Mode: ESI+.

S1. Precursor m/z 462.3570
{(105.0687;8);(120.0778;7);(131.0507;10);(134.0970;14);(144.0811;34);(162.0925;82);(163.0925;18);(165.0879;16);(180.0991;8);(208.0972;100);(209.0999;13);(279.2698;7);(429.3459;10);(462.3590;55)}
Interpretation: Small ions: 144.0811 C10H10N+, 134.0970 C9H12N+. Formula: undetermined. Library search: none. RT = 509 s

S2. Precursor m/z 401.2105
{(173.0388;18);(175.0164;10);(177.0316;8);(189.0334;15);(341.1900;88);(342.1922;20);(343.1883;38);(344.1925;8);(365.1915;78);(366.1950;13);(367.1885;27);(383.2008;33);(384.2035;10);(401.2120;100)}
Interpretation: Mass differences fit H2O to 383.2008, C2H4O2 to 341.1900. Formula: undetermined. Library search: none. RT = 514 s

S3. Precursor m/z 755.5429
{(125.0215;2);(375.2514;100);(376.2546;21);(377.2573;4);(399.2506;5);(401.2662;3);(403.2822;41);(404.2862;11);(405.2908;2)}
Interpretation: Formula candidates: C41H75N2O10+ 0.10. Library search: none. RT = 535 s

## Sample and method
Organism: Homo sapiens
Mass spectrometer: maXis
Study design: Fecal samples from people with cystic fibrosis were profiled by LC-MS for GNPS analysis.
Clinical group: cystic fibrosis
Material: feces
Data set: CF Fecal study
Keywords: cystic fibrosis, fecal
MassIVE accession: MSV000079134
